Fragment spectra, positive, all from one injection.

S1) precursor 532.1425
97.032(10)  112.051(100)[C4H6N3O+]  127.054(10)[C10H7+]  132.984(12)  137.061(19)  140.037(10)  172.079(10)  185.090(10)  205.042(10)  208.076(10)  270.146(10)  285.108(10)  294.972(10)  389.026(11)[C14H14O11P+ (C5H13N5 lost)]
ID: Tentative composition C19H27N5O11P+. RT 2.5 min.
Structure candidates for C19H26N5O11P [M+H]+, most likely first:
- Cc1cn(C2CC(OP(=O)(O)OCC3OC(n4ccc(N)nc4=O)CC3O)C(CO)O2)c(=O)[nH]c1=O: 0.38
- Cc1cn(C2CC(O)C(COP(=O)(O)OC3CC(n4ccc(N)nc4=O)OC3CO)O2)c(=O)[nH]c1=O: 0.09
- something else: 0.53

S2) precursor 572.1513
112.051(10)[C4H6N3O+]  113.074(5)  126.083(4)  136.063(10)  152.057(100)[C5H6N5O+]  153.057(7)  153.079(5)  166.050(5)  178.020(5)  200.995(5)  204.089(5)  230.085(5)  280.076(5)  461.168(5)
ID: Tentative composition C20H27N7O11P+. This scan alone may not settle the call. RT 2.6 min.
Structure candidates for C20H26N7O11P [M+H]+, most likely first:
- Cc1cn(C2CC(OP(=O)(O)OCC3OC(n4cnc5c(=O)[nH]c(N)nc54)CC3O)C(CO)O2)c(=O)[nH]c1=O: 0.13
- something else: 0.87

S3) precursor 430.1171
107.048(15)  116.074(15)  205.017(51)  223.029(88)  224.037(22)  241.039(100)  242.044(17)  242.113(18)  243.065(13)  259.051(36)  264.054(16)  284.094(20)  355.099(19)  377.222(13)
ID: Not annotated. RT 2.9 min.

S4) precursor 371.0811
125.072(16)[C6H9N2O+]  129.102(25)  129.132(10)  136.073(14)  179.040(10)  193.030(11)[C10H8ClNO+•]  205.016(39)[C10H6ClN2O+ (C9H10O3 lost)]  223.027(68)[C10H8ClN2O2+ (C9H8O2 lost)]  224.035(21)  241.038(100)  242.040(39)  259.051(65)  286.123(10)  358.166(14)
ID: Tentative composition C19H16ClN2O4+. This scan alone may not settle the call. RT 2.9 min.

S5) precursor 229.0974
106.970(11)  107.049(19)[C7H7O+ (C6H6N2O lost)]  115.053(23)[C9H7+ (C4H6N2O2 lost)]  132.998(10)  142.065(35)[C10H8N+ (C3H5NO2 lost)]  142.086(12)  147.074(10)  156.093(12)[C12H12+•]  168.072(11)  175.012(10)  182.085(20)  183.091(100)[C12H11N2+ (CH2O2 lost)]  184.095(17)  190.994(11)
ID: Ion C13H13N2O2+, likely [M+H]+ of C13H12N2O2; structure open. RT 2.9 min.

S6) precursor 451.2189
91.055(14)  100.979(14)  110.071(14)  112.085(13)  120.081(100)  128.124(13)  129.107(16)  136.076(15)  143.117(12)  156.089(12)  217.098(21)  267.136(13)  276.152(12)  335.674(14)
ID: Small ions: 120.081 C8H10N+, 91.055 C7H7+. RT 3.2 min.

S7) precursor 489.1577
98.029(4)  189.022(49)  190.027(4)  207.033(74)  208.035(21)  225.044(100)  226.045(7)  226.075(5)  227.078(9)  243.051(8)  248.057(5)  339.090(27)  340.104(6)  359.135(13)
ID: Reads as siloxane background ion. RT 3.9 min.

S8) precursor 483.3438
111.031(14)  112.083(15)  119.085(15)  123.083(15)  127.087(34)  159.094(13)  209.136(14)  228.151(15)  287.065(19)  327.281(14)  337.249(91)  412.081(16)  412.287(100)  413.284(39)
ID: Composition C26H47N2O6+; not identified further. This scan alone may not settle the call. RT 4.2 min.

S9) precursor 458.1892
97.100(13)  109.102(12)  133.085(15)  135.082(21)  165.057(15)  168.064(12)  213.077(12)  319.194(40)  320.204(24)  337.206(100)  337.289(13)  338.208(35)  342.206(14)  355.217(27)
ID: Small ions: 97.100 C7H13+. RT 5.4 min.

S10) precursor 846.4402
119.085(42)[C9H11+]  127.042(10)[C9H5N+•]  142.943(11)  163.999(10)  221.226(11)[C16H29+]  281.137(35)[C15H21O5+]  353.090(11)[C19H15NO6+•]  409.877(14)  415.211(100)[C24H31O6+]  432.233(12)[C31H30NO+]  437.195(97)[C26H29O6+]  438.193(12)[C25H28NO6+]  460.763(12)  843.312(16)
ID: Tentatively Dimethyldibenzylidene sorbitol, Cc1ccc(C2OC3COC(c4ccc(C)c(C)c4)OC3C(C(O)CO)O2)cc1C or a related isomer (C24H30O6, [2M+NH4]+). This ion alone may not settle the call. RT 5.4 min.

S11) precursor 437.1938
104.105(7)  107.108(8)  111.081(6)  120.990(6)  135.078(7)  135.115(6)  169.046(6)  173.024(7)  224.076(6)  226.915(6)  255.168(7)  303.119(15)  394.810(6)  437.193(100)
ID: Tentative composition C24H30NaO6+. This scan alone may not settle the call. RT 5.5 min.

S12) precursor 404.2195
101.059(12)[C5H9O2+]  123.112(7)  152.126(6)  175.015(50)[C6H8O4P+]  176.019(8)  193.027(11)  227.045(11)  231.077(18)[C10H16O4P+ (C9H19NO2 lost)]  236.732(6)  249.089(9)[C10H18O5P+ (C9H17NO lost)]  275.073(28)  277.696(7)  331.131(100)[C15H24O6P+ (C4H11N lost)]  332.133(36)
ID: Tentative composition C19H35NO6P+. RT 5.5 min.
Structure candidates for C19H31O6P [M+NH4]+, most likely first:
- CC(C)(C)c1ccc(OP2(=O)OCC(CO)(CO)CO2)c(C(C)(C)C)c1 (in silico): 0.16
- something else: 0.84

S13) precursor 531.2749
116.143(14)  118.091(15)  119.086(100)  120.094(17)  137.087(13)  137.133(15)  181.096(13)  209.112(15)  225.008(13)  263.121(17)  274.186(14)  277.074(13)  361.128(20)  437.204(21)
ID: Small ions: 137.133 C10H17+, 119.086 C9H11+, 116.143 C7H18N+. RT 5.6 min.

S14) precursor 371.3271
62.059(7)[C2H8NO+]  65.940(6)  98.978(6)  127.112(6)[C8H15O+]  136.009(6)  143.116(6)  162.980(6)  187.141(6)  191.145(6)  257.032(6)  268.263(100)[C17H34NO+ (C4H9NO2 lost)]  269.268(30)  270.267(9)  323.302(6)
ID: Tentative composition C21H43N2O3+. RT 5.7 min.

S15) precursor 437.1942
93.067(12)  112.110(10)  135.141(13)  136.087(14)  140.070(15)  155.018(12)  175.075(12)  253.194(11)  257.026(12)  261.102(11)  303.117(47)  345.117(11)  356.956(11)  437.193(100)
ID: Tentative composition C24H30NaO6+. This scan alone may not settle the call. RT 6.1 min.

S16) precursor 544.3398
104.104(9)  119.083(14)  133.088(14)  177.125(9)  184.074(100)[C5H15NO4P+]  209.127(9)  219.945(9)  281.169(8)  319.073(8)  321.108(8)[C13H22O7P+]  322.270(8)  338.283(9)[C17H41NO3P+]  389.152(8)  393.299(8)[C24H41O4+ (C4H10NO3P lost)]
ID: Tentative composition C28H51NO7P+. RT 6.1 min.

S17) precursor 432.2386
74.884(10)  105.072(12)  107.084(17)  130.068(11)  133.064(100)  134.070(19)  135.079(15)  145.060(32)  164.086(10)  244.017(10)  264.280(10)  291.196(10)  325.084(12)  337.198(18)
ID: Tentative composition C24H34NO6+. This ion alone may not settle the call. RT 6.1 min.

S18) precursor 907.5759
100.975(13)  132.989(15)  313.276(64)  314.280(13)  339.285(16)  393.242(13)  406.997(13)  436.280(53)[C21H43NO6P+]  454.294(100)  455.297(71)  469.216(12)  496.350(15)  518.314(20)  665.243(12)
ID: Tentative composition C42H89N2O14P2+. RT 6.2 min.

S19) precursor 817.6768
90.860(6)  104.105(6)  125.000(8)[C2H6O4P+]  184.073(100)[C5H15NO4P+]  185.073(10)  229.166(6)  290.101(6)  345.231(6)  464.187(6)  496.348(13)  518.319(17)  544.813(6)  585.155(5)  621.129(5)
ID: A weak lead: PC O-38:2, C46H90NO7P, [M+NH4]+. RT 6.3 min.

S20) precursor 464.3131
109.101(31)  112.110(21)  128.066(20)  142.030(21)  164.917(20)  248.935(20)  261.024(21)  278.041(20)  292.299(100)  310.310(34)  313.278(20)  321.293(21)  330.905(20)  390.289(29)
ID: Composition C23H47NO6P+; not identified further. This scan alone may not settle the call. RT 6.5 min.

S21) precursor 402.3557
117.072(5)  125.005(8)  133.061(6)  149.130(6)  209.126(5)  240.099(6)  248.992(6)  264.276(12)  283.264(100)[C18H35O2+ (C5H13NO2 lost)]  284.268(18)  286.274(5)  297.172(5)  358.162(5)  374.178(6)
ID: Tentative composition C23H48NO4+. This scan alone may not settle the call. RT 6.6 min.

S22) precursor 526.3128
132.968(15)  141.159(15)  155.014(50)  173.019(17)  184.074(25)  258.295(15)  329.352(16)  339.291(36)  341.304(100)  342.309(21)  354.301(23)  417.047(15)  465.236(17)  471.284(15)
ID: A weak lead: LPS 18:0, C24H48NO9P, [M+H]+. RT 6.6 min.

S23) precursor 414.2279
105.066(5)  107.086(12)[C8H11+]  111.044(6)[C6H7O2+]  117.067(9)  119.085(100)[C9H11+]  120.089(10)  125.000(5)  133.067(6)  135.080(22)[C9H11O+]  135.109(6)  263.129(9)[C15H19O4+ (C9H13NO lost)]  264.267(8)  297.283(5)  329.096(5)
ID: Composition C24H32NO5+; not identified further. This scan alone may not settle the call. RT 6.6 min.

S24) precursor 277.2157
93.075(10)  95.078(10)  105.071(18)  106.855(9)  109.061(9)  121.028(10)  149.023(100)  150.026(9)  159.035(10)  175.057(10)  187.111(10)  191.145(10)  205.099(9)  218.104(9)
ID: Tentative composition C18H29O2+. This scan alone may not settle the call. Much of the strong signal is not assigned to this ion. RT 6.6 min.

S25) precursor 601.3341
121.104(8)  127.039(5)[C6H7O3+]  133.087(14)  155.009(27)[C3H8O5P+]  156.012(6)  177.108(5)  249.265(6)  261.040(6)[C13H9O6+]  267.267(5)[C18H35O+]  301.147(6)  321.244(7)  335.074(6)[C9H20O11P+]  341.305(100)[C21H41O3+]  342.309(34)
ID: Likely the lipid LPI 18:0 (C27H53O12P, [M+H]+). RT 6.6 min.

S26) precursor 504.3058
104.108(32)[C5H14NO+]  120.967(23)  131.068(9)  133.085(12)  184.072(17)  203.111(10)  336.183(9)  341.305(38)[C21H41O3+ (C2H7NNaO4P lost)]  342.311(16)  443.258(19)  461.264(100)[C21H43NaO7P+ (C2H5N lost)]  461.348(10)  462.264(32)  463.265(10)
ID: Likely the lipid LPE 18:0 (C23H48NO7P, [M+Na]+). RT 6.6 min.

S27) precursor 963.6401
142.028(7)  291.210(11)  301.132(7)  341.304(20)[C21H41O3+]  343.302(7)  355.372(6)  360.928(8)  421.290(7)  464.312(15)[C23H47NO6P+]  465.338(7)  482.324(100)  483.324(22)  484.327(8)  504.325(8)
ID: Tentative composition C46H97N2O14P2+. This scan alone may not settle the call. RT 6.6 min.

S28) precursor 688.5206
131.080(18)  133.085(100)[C6H13O3+]  135.097(16)  149.023(41)[C8H5O3+]  177.113(89)[C8H17O4+]  184.070(23)  265.168(21)[C15H23NO3+•]  352.023(17)  386.252(16)  503.297(39)  504.300(17)  547.473(17)  550.516(21)  551.523(26)
ID: Tentative composition C34H74NO12+. This scan alone may not settle the call. RT 6.7 min.

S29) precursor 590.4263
121.065(16)[C8H9O+]  133.086(100)  134.090(15)  165.092(59)  175.097(16)[C8H15O4+]  177.113(16)  209.118(18)[C12H17O3+]  247.207(97)[C17H27O+]  248.209(18)  271.155(19)[C14H23O5+]  291.231(86)[C19H31O2+]  301.139(34)  313.214(35)[C21H29O2+]  364.275(20)
ID: Ion C31H60NO9+, likely [M+NH4]+ of C31H56O9; structure open. Likely class: Phenol ethers. RT 6.7 min.
Structure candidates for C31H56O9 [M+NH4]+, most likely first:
- CCCCCCCCCc1ccc(OCCOCCOCCOCCOCCOCCOCCOCCO)cc1: 0.44
- CC(C)CCCCCCc1cccc(OCCOCCOCCOCCOCCOCCOCCOCCO)c1: 0.06
- CCCCCCCCCc1ccccc1OCCOCCOCCOCCOCCOCCOCCOCCO: 0.05
- something else: 0.45

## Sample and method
Source given for the study: Pseudomonas aeruginosa group
Mass spectrometer: maXis
Setting: pH 6
Health: cystic fibrosis
Material: sputum culture in artificial CF medium
Project: WinCF pH Experiments
